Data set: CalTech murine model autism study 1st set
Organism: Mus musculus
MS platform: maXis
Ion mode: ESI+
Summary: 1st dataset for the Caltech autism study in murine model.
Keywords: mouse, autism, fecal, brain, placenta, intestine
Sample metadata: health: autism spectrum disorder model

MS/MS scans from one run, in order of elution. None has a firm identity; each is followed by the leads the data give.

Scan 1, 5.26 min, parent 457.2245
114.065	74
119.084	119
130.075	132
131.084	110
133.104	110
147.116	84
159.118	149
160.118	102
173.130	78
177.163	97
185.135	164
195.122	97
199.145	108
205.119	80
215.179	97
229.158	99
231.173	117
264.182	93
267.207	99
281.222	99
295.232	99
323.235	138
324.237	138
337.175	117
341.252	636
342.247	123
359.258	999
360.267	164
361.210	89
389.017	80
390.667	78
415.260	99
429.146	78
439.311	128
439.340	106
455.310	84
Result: Tentative composition C23H37O7S+.

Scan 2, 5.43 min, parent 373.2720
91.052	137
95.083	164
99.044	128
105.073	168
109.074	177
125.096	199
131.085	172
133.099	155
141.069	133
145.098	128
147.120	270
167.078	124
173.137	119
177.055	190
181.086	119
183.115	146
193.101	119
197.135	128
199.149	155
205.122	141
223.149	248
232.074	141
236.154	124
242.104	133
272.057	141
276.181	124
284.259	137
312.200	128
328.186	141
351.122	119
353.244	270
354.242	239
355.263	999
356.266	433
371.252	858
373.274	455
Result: Tentative composition C24H37O3+. Some main peaks are unassigned, so the spectrum may be mixed.

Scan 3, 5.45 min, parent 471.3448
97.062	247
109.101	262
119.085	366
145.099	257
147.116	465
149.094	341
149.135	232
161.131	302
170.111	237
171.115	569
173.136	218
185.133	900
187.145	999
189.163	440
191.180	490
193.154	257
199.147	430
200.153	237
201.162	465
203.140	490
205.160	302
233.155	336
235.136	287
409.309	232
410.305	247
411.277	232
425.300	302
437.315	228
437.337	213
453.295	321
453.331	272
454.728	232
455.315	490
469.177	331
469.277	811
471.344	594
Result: Composition C30H47O4+; not identified further. Some main peaks are unassigned, so the spectrum may be mixed.

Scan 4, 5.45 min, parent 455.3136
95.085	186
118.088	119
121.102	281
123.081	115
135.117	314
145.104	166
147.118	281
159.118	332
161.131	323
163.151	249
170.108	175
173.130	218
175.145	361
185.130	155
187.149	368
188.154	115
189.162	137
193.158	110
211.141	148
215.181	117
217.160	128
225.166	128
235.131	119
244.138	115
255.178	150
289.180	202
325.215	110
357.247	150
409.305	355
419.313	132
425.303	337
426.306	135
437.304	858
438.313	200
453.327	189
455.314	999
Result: Composition C29H43O4+; not identified further. This scan alone may not settle the call.

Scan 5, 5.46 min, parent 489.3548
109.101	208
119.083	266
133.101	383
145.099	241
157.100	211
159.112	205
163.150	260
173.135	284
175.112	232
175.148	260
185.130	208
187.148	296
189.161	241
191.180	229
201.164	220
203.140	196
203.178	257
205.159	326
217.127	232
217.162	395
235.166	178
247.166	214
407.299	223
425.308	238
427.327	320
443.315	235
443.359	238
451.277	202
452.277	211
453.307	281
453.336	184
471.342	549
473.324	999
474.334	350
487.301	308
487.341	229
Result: Tentative composition C30H49O5+.

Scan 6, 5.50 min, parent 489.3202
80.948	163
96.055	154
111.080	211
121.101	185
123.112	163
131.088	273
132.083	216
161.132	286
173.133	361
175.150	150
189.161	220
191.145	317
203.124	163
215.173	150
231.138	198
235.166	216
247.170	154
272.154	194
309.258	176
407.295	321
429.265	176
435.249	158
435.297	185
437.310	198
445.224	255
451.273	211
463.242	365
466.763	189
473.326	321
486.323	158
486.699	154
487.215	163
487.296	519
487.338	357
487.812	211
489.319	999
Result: Tentative composition C29H45O6+. Some main peaks are unassigned, so the spectrum may be mixed.

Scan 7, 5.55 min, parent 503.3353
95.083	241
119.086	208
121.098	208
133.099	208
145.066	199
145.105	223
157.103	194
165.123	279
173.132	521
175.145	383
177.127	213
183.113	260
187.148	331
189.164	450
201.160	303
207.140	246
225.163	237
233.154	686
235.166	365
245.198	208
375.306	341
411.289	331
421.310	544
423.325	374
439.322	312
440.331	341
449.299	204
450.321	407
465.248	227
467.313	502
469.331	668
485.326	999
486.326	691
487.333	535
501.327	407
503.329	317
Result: Composition C30H47O6+; not identified further.

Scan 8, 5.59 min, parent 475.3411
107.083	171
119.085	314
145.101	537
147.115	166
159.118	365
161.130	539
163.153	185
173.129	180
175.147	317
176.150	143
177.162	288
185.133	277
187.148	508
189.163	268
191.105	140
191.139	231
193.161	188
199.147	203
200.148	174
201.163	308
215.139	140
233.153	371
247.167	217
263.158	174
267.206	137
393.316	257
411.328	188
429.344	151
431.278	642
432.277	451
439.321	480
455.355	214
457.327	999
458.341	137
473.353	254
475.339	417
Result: Composition C29H47O5+; not identified further.

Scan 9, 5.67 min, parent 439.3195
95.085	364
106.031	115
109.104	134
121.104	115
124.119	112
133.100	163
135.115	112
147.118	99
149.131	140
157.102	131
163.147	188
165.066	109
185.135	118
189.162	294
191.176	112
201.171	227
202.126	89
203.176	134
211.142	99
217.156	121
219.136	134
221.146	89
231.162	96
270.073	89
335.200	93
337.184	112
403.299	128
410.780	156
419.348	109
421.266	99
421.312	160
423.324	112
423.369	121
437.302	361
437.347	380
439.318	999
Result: Composition C29H43O3+; not identified further.

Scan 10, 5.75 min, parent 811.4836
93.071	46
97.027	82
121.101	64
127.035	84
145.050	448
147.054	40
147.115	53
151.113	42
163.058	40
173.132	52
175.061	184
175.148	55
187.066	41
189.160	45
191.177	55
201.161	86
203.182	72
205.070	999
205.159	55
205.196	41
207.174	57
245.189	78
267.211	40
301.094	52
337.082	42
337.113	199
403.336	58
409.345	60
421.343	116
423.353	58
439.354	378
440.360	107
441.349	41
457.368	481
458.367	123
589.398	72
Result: Composition C43H71O14+; not identified further. This scan alone may not settle the call.

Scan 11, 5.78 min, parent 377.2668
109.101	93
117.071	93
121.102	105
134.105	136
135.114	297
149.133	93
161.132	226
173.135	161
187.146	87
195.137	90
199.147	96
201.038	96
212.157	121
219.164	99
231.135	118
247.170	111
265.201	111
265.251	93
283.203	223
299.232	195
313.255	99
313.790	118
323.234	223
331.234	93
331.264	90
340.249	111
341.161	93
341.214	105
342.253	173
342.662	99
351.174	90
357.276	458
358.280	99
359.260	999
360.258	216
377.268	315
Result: Composition C23H37O4+; not identified further. This scan alone may not settle the call.

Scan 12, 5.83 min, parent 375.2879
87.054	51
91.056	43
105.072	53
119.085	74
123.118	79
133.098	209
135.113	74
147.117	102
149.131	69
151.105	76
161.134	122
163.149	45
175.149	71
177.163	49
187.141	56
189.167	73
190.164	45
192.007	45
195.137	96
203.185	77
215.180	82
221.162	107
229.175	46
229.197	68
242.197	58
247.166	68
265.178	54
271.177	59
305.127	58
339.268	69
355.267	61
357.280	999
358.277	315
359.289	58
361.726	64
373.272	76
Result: Composition C24H39O3+; not identified further.

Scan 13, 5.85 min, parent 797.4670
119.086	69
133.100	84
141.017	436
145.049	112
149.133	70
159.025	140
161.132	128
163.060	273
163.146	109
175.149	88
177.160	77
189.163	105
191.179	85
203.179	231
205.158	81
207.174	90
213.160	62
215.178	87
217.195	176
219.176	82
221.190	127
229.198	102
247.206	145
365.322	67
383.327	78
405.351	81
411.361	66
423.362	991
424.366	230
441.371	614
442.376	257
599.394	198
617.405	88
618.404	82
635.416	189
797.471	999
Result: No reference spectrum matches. No confident formula. By mass alone: 163.060 C6H11O5+, 161.132 C12H17+, 119.086 C9H11+. Often a marker: 163.060 (hexose oxonium); isomers are possible.

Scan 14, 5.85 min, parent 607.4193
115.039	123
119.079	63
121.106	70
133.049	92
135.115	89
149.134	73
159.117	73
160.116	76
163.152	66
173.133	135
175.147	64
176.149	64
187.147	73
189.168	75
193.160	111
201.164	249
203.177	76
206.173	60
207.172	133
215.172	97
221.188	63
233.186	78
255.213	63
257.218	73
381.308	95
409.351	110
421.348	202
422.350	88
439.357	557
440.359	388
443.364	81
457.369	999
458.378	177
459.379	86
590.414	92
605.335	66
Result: Tentative composition C35H59O8+. This scan alone may not settle the call.

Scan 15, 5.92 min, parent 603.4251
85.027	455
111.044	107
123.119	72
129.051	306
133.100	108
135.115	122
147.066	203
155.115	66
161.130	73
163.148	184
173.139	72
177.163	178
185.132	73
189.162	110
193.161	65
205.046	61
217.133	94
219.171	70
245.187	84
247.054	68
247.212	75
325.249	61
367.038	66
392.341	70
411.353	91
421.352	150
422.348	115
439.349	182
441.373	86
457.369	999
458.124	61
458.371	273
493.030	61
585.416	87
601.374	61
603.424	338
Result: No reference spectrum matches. No confident formula. By mass alone: 173.139 C7H17N4O+, 163.148 C12H19+, 147.066 C7H7N4+, 111.044 C6H7O2+.
